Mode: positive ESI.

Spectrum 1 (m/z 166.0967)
81.042; 0.02 | 84.044; 0.02 [C4H6NO+ (C4H6N2 lost)] | 124.087; 0.52 [C6H10N3+ (C2H2O lost)] | 125.074; 0.08 | 148.086; 0.05 [C8H10N3+ (H2O lost)] | 149.084; 0.03 | 166.098; 1.00 [C8H12N3O+ (precursor)]
Assignment: Likely formula C8H11N3O ([M+H]+, ion C8H12N3O+). (p = 0.89). RT 9.1 min.
Ranked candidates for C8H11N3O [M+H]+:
CC(=O)Nc1ccc(C)c(N)n1 (in silico), p=0.08
CC(=O)Nc1cc(C)cc(N)n1 (in silico), p=0.04
CC(=O)Nc1nc(N)ccc1C (in silico), p=0.03
none of these, p=0.85

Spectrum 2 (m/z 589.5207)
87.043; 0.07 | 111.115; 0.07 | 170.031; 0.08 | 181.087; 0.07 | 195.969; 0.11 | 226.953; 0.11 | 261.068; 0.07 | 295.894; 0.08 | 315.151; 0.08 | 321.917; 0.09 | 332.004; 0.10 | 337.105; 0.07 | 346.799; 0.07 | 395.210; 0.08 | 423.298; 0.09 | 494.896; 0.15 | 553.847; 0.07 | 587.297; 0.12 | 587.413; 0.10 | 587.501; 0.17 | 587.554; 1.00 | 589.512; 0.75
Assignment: Tentative composition C36H70NaO4+. A better scan would help confirm this. RT 9.5 min.

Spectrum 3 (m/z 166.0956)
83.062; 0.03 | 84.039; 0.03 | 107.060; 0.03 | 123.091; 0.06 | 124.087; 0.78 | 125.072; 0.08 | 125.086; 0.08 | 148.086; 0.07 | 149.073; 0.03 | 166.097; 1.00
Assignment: Candidate ion formulas, none certain: C6H13N3NaO+, score 0.29. RT 9.3 min.

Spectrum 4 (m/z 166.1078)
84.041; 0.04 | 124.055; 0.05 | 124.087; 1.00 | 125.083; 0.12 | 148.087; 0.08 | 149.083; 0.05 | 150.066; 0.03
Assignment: Unassigned. RT 9.2 min.

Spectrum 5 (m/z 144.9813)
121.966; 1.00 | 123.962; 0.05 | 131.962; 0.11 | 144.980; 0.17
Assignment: Likely inorganic or metal-containing ion. (p = 0.80). RT 9.4 min.

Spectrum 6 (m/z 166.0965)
123.087; 0.03 | 124.087; 0.68 [C6H10N3+ (C2H2O lost)] | 125.085; 0.07 | 148.088; 0.07 [C8H10N3+ (H2O lost)] | 149.084; 0.02 | 166.097; 1.00 [C8H12N3O+ (precursor)]
Assignment: Tentative composition C8H12N3O+. A better scan would help confirm this. (p = 0.64). RT 9.5 min.
Ranked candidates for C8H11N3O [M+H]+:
N-(2,5-dimethylpyrimidin-4-yl)acetamide, CC(=O)Nc1nc(C)ncc1C (in silico), p=0.04
N-(2,6-dimethylpyrimidin-4-yl)acetamide, CC(=O)Nc1cc(C)nc(C)n1 (in silico), p=0.03
N-(4,6-dimethylpyrimidin-2-yl)acetamide, CC(=O)Nc1nc(C)cc(C)n1, p=0.03
none of these, p=0.90

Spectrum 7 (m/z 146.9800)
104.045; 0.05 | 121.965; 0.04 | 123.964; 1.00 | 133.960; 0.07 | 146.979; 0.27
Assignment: Likely inorganic or metal-containing ion. (p = 0.80). RT 9.1 min.

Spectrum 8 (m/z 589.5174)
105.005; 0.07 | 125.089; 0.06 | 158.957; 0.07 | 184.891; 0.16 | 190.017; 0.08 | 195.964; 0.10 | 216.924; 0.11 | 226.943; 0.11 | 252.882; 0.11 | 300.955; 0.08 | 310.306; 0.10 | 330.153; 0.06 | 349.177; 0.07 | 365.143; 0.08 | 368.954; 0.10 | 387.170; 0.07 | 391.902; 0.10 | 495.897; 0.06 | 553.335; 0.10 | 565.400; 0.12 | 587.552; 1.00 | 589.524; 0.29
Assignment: Ion formula C36H70NaO4+; adduct and structure open. This ion alone may not settle the call. Much of the strong signal is not assigned to this ion. RT 9.4 min.

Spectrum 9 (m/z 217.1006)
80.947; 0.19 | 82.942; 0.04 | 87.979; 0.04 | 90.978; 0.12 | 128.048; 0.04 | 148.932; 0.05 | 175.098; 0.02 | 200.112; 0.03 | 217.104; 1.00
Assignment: Likely inorganic or metal-containing ion. A better scan would help confirm this. (p = 0.62). RT 9.6 min.

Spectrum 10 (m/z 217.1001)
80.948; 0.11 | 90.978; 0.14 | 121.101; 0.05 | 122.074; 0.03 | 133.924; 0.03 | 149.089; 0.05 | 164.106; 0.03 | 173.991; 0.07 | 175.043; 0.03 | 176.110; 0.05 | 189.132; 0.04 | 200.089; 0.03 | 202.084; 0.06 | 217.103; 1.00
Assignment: Likely inorganic or metal-containing ion. A better scan would help confirm this. (p = 0.74). RT 9.6 min.

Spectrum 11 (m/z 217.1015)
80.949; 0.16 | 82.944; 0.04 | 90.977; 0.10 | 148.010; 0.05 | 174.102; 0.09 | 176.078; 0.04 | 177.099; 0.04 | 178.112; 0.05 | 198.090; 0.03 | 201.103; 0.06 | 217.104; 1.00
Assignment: Likely inorganic or metal-containing ion. A better scan would help confirm this. (p = 0.68). RT 9.5 min.

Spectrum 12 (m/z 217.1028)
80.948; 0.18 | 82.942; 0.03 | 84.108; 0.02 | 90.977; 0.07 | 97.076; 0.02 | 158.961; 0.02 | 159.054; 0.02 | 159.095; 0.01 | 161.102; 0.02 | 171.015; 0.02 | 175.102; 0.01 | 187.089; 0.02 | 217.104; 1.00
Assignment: Likely inorganic or metal-containing ion. (p = 0.80). RT 9.2 min.

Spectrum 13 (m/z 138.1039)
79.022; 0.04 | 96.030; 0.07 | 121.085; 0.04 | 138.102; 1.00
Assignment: Tentative composition C7H12N3+. A better scan would help confirm this. RT 9.7 min.

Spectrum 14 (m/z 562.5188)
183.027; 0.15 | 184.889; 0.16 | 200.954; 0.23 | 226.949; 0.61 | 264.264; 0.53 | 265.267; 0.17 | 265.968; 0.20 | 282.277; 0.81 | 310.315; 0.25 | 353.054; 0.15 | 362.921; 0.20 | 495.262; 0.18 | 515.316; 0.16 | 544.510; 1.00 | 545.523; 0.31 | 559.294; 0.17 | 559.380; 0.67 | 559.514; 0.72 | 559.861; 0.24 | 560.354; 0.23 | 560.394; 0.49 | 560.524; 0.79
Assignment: Tentative composition C36H68NO3+. Much of the strong signal is not assigned to this ion. RT 9.4 min.

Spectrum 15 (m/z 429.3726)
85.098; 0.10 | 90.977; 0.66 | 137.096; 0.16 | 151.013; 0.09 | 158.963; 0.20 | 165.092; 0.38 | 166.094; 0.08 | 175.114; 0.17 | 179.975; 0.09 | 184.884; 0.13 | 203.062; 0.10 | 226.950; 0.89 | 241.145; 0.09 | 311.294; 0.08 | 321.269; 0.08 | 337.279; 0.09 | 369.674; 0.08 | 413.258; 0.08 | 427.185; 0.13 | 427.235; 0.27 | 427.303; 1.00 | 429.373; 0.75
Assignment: Ion formula C29H49O2+; adduct and structure open. A better scan would help confirm this. Much of the strong signal is not assigned to this ion. RT 9.1 min.

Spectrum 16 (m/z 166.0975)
107.061; 0.02 | 124.087; 0.79 [C6H10N3+ (C2H2O lost)] | 125.075; 0.06 | 148.088; 0.06 [C8H10N3+ (H2O lost)] | 149.088; 0.05 | 166.097; 1.00 [C8H12N3O+ (precursor)]
Assignment: Likely formula C8H11N3O ([M+H]+, ion C8H12N3O+). A better scan would help confirm this. (p = 0.81). RT 9.4 min.

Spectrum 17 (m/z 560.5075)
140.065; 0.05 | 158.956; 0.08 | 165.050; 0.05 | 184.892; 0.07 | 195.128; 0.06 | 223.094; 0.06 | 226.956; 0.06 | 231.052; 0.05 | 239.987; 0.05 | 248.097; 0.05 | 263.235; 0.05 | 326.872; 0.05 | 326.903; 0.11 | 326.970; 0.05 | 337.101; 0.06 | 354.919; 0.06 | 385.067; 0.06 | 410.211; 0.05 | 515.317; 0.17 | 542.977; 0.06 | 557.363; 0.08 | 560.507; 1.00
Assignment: Tentative composition C36H66NO3+. A better scan would help confirm this. RT 9.7 min.

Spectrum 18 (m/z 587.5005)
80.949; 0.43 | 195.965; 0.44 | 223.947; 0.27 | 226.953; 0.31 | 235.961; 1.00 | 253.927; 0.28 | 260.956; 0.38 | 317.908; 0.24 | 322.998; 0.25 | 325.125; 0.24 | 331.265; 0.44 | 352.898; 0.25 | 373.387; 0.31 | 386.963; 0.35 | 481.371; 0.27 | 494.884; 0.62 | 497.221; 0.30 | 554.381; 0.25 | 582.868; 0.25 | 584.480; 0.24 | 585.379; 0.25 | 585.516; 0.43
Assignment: Tentative composition C38H67O4+. A better scan would help confirm this. RT 9.7 min.

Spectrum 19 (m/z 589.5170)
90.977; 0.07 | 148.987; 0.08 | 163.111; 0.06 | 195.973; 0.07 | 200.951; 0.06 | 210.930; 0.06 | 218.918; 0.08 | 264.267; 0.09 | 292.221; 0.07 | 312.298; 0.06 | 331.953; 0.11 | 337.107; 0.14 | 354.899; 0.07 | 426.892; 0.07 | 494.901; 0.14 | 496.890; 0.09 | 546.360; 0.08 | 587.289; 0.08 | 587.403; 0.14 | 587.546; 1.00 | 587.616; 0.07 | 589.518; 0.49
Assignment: Tentative composition C36H70NaO4+. A better scan would help confirm this. Much of the strong signal is not assigned to this ion. RT 9.4 min.

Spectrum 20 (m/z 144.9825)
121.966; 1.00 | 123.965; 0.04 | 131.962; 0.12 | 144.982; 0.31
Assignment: Likely inorganic or metal-containing ion. (p = 0.80). RT 9.3 min.

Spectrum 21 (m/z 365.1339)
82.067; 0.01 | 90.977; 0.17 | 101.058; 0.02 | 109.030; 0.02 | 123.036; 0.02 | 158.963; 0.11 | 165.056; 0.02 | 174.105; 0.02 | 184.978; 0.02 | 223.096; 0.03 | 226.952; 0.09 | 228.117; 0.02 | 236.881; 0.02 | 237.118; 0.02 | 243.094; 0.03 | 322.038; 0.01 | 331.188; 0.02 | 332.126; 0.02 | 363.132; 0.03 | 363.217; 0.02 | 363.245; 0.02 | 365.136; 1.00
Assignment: Tentative composition C20H22NaO5+. A better scan would help confirm this. RT 9.4 min.

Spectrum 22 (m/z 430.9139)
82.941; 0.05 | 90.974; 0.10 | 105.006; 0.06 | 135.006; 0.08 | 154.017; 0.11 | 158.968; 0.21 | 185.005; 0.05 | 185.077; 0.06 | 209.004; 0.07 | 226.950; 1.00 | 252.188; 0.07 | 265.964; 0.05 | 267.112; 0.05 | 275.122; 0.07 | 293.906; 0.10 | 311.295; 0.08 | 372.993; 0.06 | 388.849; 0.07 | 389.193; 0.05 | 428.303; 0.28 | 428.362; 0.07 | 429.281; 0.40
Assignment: Likely inorganic or metal-containing ion. A better scan would help confirm this. (p = 0.65). RT 9.6 min.

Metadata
Organism: Homo sapiens
Acquired on: impact
Study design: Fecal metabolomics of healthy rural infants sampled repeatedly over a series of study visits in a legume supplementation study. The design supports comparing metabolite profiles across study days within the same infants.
Extract: ethanol-water (9:1)
Material: feces
Method: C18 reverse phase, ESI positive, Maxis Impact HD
Clinical group: healthy
Time: day 0
Title: Malawi Legume Study
Tags: Stool, metabolomics
Repository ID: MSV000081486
